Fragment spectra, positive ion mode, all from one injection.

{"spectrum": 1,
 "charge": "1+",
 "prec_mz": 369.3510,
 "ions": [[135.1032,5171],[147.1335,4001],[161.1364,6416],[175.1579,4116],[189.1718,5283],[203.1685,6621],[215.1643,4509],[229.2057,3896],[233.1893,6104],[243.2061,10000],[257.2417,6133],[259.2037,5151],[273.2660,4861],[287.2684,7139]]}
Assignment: Best ion formula, uncertain: C27H45+. A better scan would help confirm this. Some main peaks are unassigned, so the spectrum may be mixed. RT 1751 s.

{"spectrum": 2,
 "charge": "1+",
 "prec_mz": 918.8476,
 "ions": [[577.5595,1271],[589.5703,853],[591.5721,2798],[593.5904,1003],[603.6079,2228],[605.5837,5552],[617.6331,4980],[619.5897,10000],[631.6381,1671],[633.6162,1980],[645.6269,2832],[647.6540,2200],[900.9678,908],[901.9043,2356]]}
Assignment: Best ion formula, uncertain: C58H112NO6+. RT 1750 s.

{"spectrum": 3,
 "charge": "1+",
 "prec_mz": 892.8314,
 "ions": [[551.5370,573],[563.5771,862,"C38H75O2+"],[565.5932,1345,"C38H77O2+"],[577.6007,3540],[579.6096,3181,"C39H79O2+"],[591.6424,10000,"C41H83O+"],[593.5883,8730,"C39H77O3+"],[605.6142,6709],[607.6061,984],[619.6218,6680],[621.6412,699],[633.6558,672,"C43H85O2+"],[875.9331,1406],[892.8187,320]]}
Assignment: Ion C56H110NO6+, likely [M+NH4]+ of C56H106O6; structure open. Class: Glycerolipids. A better scan would help confirm this. Confidence 0.93. RT 1747 s.

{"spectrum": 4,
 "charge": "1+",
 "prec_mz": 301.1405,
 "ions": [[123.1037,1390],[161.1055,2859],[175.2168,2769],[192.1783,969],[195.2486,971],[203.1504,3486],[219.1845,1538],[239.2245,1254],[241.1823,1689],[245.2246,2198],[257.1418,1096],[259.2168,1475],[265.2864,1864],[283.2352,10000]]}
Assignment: Best ion formula, uncertain: C16H22NaO4+. A better scan would help confirm this. Some main peaks are unassigned, so the spectrum may be mixed. RT 1754 s.

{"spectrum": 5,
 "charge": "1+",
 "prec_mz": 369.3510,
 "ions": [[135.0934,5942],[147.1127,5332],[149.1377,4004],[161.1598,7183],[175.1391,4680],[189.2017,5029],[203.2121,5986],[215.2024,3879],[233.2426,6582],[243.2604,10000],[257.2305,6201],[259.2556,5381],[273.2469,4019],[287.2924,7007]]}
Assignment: Best ion formula, uncertain: C27H45+. A better scan would help confirm this. Some main peaks are unassigned, so the spectrum may be mixed. RT 1760 s.

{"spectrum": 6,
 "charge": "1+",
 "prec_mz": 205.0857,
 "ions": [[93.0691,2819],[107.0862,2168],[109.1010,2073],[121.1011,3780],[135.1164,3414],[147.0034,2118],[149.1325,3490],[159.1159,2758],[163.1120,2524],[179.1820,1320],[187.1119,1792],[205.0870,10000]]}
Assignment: Composition C12H13O3+; not identified further. A better scan would help confirm this. RT 1755 s.

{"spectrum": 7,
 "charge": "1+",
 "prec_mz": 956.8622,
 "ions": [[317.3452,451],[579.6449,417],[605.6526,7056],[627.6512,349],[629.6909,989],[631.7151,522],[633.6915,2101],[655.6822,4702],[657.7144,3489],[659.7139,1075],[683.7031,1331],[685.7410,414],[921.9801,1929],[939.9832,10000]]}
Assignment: Best ion formula, uncertain: C61H114NO6+. RT 1744 s.

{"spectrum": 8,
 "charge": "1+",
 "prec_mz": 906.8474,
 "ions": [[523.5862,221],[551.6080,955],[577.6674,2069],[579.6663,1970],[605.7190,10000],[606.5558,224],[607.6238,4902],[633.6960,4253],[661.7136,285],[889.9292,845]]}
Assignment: Best ion formula, uncertain: C57H112NO6+. RT 1764 s.

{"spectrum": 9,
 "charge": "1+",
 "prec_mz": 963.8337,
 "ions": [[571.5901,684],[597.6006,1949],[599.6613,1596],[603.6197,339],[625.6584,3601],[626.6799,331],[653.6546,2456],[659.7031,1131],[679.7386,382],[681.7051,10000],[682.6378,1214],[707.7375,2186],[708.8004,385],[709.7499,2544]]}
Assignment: Best ion formula, uncertain: C61H112NaO6+. A better scan would help confirm this. RT 1758 s.

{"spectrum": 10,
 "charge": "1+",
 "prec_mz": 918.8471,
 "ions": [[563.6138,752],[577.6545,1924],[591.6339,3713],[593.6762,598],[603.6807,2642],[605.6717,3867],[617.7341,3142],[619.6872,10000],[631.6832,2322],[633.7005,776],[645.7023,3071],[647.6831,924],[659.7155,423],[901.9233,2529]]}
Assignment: Best ion formula, uncertain: C58H112NO6+. RT 1741 s.

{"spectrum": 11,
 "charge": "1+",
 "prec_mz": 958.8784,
 "ions": [[547.4958,303],[549.5125,739],[575.5757,2031,"C39H75O2+"],[577.5526,1533],[603.5810,3484],[605.5825,286],[631.6295,2435],[657.6959,325],[659.6691,10000,"C45H87O2+"],[685.7111,1764],[687.6484,2595,"C42H87O6+"],[713.6946,263],[923.9041,289],[941.8951,3250]]}
Assignment: Best ion formula, uncertain: C61H116NO6+. RT 1758 s.

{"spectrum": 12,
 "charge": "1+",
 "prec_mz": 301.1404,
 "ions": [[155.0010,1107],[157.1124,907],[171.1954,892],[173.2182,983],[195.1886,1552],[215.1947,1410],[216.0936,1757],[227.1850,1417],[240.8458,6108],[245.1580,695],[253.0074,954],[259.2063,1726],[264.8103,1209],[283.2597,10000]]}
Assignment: Composition C16H22NaO4+; not identified further. Another ion of the same compound would help confirm this. Some main peaks are unassigned, so the spectrum may be mixed. RT 1743 s.

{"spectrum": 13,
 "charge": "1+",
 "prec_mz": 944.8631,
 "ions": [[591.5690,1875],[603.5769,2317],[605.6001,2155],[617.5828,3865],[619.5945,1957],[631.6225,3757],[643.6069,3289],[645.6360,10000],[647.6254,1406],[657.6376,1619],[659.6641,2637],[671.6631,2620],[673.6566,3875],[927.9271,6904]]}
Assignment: Best ion formula, uncertain: C60H114NO6+. RT 1748 s.

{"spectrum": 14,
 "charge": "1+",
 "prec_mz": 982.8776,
 "ions": [[577.5720,785,"C42H73+"],[605.5916,2686,"C43H75N+•"],[627.5703,371],[631.6165,1186,"C46H79+"],[633.6473,596],[655.6116,963],[659.6588,2949],[681.6177,1274,"C46H81O3+"],[683.6313,2097,"C46H83O3+"],[685.6324,401,"C42H85O6+"],[709.6713,1066,"C45H89O5+"],[947.9104,881],[965.8974,10000],[982.8885,394,"precursor"]]}
Assignment: Best ion formula, uncertain: C63H116NO6+. A better scan would help confirm this. Confidence 0.79. RT 1744 s.

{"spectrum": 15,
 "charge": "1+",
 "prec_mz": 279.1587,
 "ions": [[149.0234,10000,"C8H5O3+"],[168.8306,237],[192.8035,247],[279.1550,1218]]}
Assignment: Ion C16H23O4+, likely [M+H]+ of C16H22O4; structure open. Class: Benzene and substituted derivatives. Confidence 0.77. RT 1753 s.
Structure candidates for C16H22O4 [M+H]+, most likely first: Dibutyl phthalate, CCCCOC(=O)c1ccccc1C(=O)OCCCC 0.27 | Diisobutyl phthalate, CC(C)COC(=O)c1ccccc1C(=O)OCC(C)C 0.07 | Octyl hydrogen phthalate, CCCCCCCCOC(=O)c1ccccc1C(=O)O 0.07 | not listed 0.59

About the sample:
Species: Homo sapiens
Mass spectrometer: LTQ Orbitrap Velos
Run details: method: lipidomics LC-MS/MS positive mode, LTQ Orbitrap Velos; material: hepatocarcinoma cell line cells; extract: chloroform/methanol lipid phase (MPLEx); time: 8 h; treatment: Ebola virus infection
Study: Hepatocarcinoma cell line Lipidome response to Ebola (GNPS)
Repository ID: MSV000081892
